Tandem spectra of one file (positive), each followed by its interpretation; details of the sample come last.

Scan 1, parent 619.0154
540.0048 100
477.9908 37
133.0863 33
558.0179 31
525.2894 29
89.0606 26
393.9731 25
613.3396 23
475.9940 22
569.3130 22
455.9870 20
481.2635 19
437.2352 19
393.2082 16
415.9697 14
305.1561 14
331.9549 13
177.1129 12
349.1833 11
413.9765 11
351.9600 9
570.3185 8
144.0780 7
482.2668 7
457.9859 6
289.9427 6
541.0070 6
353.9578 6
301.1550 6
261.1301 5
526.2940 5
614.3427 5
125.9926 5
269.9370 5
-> Reads as inorganic or metal-containing ion. A better scan would help confirm this. Estimated probability 0.78. Eluted at 4.2 min.

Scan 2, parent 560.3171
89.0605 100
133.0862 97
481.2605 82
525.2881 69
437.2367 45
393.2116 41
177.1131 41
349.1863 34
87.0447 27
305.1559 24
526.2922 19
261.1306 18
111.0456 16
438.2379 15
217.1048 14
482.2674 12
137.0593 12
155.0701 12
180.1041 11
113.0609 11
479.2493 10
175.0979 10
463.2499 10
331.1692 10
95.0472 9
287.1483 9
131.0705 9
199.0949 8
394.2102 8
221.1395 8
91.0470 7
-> Tentatively Glu-CA, CC(CCC(=O)NC(CCC(=O)O)C(=O)O)C1CCC2C3C(O)CC4CC(O)CCC4(C)C3CC(O)C12C or a related isomer (C29H47NO8, [M+Na]+). This ion alone may not settle the call. Estimated probability 0.57. Eluted at 4.2 min.
Peak assignments: 87.0447 C4H7O2+; 95.0472 C4H8NaO+; 111.0456 C6H7O2+; 113.0609 C6H9O2+; 131.0705 C6H11O3+; 175.0979 C8H15O4+; 180.1041 C10H14NO2+; 199.0949 C8H16NaO4+; 437.2367 C27H33O5+ (loss of C2H14NNaO3)

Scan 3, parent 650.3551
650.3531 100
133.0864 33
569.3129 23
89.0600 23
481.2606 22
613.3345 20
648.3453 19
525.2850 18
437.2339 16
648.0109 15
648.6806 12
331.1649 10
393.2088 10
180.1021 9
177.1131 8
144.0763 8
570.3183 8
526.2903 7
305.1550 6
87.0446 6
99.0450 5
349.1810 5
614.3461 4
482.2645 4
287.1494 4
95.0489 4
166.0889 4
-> Ion formula probably C35H48N5O7+. This ion alone may not settle the call. Estimated probability 0.52. Eluted at 4.3 min.
Peak assignments: 87.0446 C4H7O2+; 95.0489 C6H7O+; 99.0450 C5H7O2+; 144.0763 C5H10N3O2+; 166.0889 C9H12NO2+; 180.1021 C10H14NO2+; 305.1550 C21H21O2+; 393.2088 C25H29O4+; 481.2606 C29H37O6+ (loss of C6H11N5O); 569.3129 C34H41N4O4+ (loss of CH7NO3); 650.3531 C35H48N5O7+ (precursor)

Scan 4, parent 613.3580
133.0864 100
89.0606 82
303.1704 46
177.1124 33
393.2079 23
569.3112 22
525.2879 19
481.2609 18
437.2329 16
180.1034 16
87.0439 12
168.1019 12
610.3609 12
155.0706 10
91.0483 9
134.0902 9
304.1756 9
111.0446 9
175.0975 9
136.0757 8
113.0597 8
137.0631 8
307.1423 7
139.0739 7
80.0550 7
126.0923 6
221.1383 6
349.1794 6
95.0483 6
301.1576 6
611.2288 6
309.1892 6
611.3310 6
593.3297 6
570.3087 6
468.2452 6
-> By mass alone: 89.0606 C4H9O2+, 87.0439 C4H7O2+. Often a marker: 89.0606 (polyethylene glycol unit); isomers are possible. Eluted at 4.3 min.

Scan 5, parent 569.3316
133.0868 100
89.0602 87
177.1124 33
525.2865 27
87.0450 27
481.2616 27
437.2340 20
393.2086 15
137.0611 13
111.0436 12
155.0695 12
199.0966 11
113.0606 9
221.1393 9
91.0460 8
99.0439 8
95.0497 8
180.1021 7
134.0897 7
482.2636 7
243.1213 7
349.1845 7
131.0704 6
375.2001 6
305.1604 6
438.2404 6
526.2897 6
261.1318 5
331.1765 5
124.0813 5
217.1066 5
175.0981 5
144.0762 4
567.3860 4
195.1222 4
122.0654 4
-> By mass alone: 89.0602 C4H9O2+, 87.0450 C4H7O2+. Often a marker: 89.0602 (polyethylene glycol unit); isomers are possible. Eluted at 4.2 min.

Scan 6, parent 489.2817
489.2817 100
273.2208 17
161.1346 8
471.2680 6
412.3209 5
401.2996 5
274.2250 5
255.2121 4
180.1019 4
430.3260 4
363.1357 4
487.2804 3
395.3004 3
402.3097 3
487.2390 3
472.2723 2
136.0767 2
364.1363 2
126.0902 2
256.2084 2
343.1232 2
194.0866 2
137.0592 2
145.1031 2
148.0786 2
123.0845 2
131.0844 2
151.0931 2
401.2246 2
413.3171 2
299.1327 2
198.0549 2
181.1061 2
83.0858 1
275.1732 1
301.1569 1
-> Composition C26H42NaO7+; not identified further. This ion alone may not settle the call. Eluted at 4.3 min.

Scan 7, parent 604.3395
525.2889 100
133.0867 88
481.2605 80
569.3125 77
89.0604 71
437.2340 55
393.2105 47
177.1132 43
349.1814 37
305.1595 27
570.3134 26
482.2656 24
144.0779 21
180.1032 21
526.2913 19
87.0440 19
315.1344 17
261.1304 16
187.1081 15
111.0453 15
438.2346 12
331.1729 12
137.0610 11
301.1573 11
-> By mass alone: 89.0604 C4H9O2+, 87.0440 C4H7O2+. Often a marker: 89.0604 (polyethylene glycol unit); isomers are possible. Eluted at 4.2 min.

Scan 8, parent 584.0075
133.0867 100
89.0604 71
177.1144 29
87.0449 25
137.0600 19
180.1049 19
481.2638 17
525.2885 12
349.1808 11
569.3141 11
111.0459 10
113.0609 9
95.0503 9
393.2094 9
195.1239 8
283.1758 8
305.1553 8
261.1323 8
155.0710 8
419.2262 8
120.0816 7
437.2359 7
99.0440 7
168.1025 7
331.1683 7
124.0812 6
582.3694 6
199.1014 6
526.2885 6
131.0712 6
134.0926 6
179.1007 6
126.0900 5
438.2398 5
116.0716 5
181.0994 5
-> By mass alone: 116.0716 C5H10NO2+, 89.0604 C4H9O2+, 87.0449 C4H7O2+. Often a marker: 89.0604 (polyethylene glycol unit); isomers are possible. Eluted at 4.2 min.

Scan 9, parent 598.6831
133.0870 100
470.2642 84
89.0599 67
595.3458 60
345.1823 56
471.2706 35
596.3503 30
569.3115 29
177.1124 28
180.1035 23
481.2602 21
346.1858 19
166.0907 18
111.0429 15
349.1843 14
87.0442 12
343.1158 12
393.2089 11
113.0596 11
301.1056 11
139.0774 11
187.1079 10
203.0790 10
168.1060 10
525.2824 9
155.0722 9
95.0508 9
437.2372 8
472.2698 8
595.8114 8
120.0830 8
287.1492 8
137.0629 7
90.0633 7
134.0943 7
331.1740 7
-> By mass alone: 89.0599 C4H9O2+, 87.0442 C4H7O2+. Often a marker: 89.0599 (polyethylene glycol unit); isomers are possible. Eluted at 4.3 min.

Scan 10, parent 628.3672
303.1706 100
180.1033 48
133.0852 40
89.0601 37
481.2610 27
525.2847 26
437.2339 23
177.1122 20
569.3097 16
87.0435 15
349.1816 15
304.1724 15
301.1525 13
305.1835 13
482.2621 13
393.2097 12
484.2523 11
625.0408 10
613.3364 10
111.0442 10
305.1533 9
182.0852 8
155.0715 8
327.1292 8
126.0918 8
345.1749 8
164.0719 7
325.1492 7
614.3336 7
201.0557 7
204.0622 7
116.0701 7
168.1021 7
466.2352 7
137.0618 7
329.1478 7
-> By mass alone: 116.0701 C5H10NO2+, 89.0601 C4H9O2+, 87.0435 C4H7O2+. Often a marker: 89.0601 (polyethylene glycol unit); isomers are possible. Eluted at 4.3 min.

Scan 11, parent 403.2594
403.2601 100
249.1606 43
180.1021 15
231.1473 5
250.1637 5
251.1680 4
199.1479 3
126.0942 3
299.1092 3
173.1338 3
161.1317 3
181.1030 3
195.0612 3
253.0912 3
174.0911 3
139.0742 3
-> [M+H]+ of C23H34N2O4, probably Mandelicacidbenzylester, CC(C)(NC(=O)C1CCC2C3CCC4NC(=O)C=CC4(C)C3CCC12C)C(=O)O. A better scan would help confirm this. Estimated probability 0.72. Eluted at 4.4 min.
Peak assignments: 173.1338 C13H17+; 174.0911 C11H12NO+; 180.1021 C10H14NO2+; 199.1479 C15H19+; 249.1606 C14H21N2O2+ (loss of C9H14O2); 403.2601 C23H35N2O4+ (precursor)
Possible structures for C23H34N2O4 [M+H]+ (probability): Mandelicacidbenzylester, CC(C)(NC(=O)C1CCC2C3CCC4NC(=O)C=CC4(C)C3CCC12C)C(=O)O (0.72); other (0.28)

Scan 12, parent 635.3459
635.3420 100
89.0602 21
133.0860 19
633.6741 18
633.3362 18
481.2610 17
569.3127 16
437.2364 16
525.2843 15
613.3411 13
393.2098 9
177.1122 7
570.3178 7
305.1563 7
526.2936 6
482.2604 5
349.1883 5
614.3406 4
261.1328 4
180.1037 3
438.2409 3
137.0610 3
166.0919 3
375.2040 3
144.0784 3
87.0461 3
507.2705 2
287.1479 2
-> By mass alone: 89.0602 C4H9O2+, 87.0461 C4H7O2+. Often a marker: 89.0602 (polyethylene glycol unit); isomers are possible. Eluted at 4.3 min.

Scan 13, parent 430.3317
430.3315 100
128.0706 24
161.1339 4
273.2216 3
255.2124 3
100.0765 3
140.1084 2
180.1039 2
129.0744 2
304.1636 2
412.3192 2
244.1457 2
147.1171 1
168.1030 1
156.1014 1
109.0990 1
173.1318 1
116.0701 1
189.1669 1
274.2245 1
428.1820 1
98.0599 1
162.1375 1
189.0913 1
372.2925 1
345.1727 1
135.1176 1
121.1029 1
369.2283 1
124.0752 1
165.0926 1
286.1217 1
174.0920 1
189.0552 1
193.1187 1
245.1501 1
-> Ion C27H44NO3+, likely [M+H]+ of C27H43NO3; structure open. Class: Steroids and steroid derivatives. Estimated probability 0.84. Eluted at 4.2 min.
Peak assignments: 100.0765 C5H10NO+; 128.0706 C6H10NO2+; 140.1084 C8H14NO+; 147.1171 C11H15+; 156.1014 C8H14NO2+; 161.1339 C12H17+; 168.1030 C9H14NO2+; 180.1039 C10H14NO2+; 255.2124 C19H27+ (loss of C8H17NO3); 273.2216 C19H29O+ (loss of C8H15NO2); 430.3315 C27H44NO3+ (precursor)

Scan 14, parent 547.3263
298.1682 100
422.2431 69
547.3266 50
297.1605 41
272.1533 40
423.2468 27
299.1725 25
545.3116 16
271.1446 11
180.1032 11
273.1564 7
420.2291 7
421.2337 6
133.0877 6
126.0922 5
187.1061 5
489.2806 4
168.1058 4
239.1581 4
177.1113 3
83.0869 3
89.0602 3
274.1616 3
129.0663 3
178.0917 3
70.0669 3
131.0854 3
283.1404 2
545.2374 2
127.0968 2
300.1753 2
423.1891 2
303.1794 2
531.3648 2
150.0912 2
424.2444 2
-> Ion formula probably C32H43N4O4+. A better scan would help confirm this. Estimated probability 0.73. Eluted at 4.4 min.
Peak assignments: 126.0922 C7H12NO+; 180.1032 C10H14NO2+; 420.2291 C25H30N3O3+ (loss of C7H13NO); 421.2337 C29H29N2O+ (loss of C3H14N2O3); 422.2431 C25H32N3O3+ (loss of C7H11NO); 489.2806 C30H37N2O4+ (loss of C2H6N2); 547.3266 C32H43N4O4+ (precursor)

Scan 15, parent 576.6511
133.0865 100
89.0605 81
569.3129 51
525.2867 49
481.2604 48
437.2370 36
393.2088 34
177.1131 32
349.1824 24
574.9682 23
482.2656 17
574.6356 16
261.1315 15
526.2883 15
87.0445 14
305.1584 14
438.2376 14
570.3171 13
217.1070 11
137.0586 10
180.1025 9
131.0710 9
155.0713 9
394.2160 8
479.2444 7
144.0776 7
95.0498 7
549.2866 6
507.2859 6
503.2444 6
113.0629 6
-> By mass alone: 89.0605 C4H9O2+, 87.0445 C4H7O2+. Often a marker: 89.0605 (polyethylene glycol unit); isomers are possible. Eluted at 4.2 min.

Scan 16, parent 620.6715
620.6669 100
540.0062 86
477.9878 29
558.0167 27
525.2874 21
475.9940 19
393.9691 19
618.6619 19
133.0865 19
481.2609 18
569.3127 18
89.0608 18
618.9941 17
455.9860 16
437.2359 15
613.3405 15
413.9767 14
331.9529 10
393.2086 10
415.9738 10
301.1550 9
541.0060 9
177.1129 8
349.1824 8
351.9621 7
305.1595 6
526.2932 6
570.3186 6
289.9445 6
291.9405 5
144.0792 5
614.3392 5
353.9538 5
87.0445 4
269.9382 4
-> Reads as inorganic or metal-containing ion. A better scan would help confirm this. Estimated probability 0.74. Eluted at 4.2 min.

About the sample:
Source: Homo sapiens
Instrument: maXis
Preparation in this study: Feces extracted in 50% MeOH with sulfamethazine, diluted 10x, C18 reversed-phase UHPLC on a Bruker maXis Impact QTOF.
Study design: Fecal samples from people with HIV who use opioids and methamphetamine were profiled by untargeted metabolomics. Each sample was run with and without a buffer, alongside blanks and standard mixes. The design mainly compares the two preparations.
Treatment: no buffer
Extract: 50% methanol
Material: feces
Method: C18 RP-UHPLC, Bruker maXis Impact
Clinical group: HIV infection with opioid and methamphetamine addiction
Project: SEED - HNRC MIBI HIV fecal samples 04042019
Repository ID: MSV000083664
